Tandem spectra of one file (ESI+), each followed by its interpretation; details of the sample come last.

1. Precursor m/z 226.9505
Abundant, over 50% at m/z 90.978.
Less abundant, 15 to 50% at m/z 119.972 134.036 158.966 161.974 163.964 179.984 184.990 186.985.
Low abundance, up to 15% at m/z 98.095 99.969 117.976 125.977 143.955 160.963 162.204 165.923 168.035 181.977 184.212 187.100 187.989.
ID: Reads as inorganic or metal-containing ion. Confidence 0.65. Eluted at 760 s.

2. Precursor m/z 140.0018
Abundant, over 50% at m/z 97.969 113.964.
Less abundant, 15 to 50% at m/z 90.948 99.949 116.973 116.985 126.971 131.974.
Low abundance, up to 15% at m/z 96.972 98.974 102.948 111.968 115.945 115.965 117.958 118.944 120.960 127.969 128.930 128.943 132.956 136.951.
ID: Reads as inorganic or metal-containing ion. Confidence 0.65. Eluted at 898 s.

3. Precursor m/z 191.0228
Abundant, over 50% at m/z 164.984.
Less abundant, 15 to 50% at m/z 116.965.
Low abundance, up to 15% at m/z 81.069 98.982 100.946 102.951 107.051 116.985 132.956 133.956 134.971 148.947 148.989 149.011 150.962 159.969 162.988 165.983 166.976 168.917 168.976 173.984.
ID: Reads as inorganic or metal-containing ion. Confidence 0.65. Eluted at 898 s.

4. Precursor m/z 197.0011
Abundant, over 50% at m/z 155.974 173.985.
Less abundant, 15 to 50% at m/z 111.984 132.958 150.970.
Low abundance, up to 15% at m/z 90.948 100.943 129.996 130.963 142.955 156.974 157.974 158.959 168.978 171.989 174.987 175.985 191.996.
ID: Reads as inorganic or metal-containing ion. Confidence 0.80. Eluted at 898 s.

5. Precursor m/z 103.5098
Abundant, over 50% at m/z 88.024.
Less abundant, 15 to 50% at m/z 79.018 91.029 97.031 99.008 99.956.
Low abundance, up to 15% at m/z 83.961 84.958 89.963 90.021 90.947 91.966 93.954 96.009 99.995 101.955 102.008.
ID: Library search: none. No formula scored well. Eluted at 899 s.

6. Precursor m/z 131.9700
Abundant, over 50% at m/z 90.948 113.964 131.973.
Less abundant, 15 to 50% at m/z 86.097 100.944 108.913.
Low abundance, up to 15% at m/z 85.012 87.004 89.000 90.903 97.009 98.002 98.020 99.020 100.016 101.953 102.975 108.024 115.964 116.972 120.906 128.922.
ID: Reads as inorganic or metal-containing ion. Confidence 0.65. Eluted at 900 s.

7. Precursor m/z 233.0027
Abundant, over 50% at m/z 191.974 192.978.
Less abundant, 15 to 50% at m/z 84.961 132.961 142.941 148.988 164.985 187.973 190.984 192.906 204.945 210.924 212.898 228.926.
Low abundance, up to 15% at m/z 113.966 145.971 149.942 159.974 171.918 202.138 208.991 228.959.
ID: Reads as inorganic or metal-containing ion. Confidence 0.65. Eluted at 900 s.

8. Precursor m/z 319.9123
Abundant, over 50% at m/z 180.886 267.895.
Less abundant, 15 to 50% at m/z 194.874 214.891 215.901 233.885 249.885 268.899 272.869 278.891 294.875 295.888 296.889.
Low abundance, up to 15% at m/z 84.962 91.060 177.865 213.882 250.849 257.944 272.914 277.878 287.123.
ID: Reads as inorganic or metal-containing ion. Confidence 0.65. Eluted at 901 s.

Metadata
Organism or sample type: Mus musculus
Instrument: maXis
Preparation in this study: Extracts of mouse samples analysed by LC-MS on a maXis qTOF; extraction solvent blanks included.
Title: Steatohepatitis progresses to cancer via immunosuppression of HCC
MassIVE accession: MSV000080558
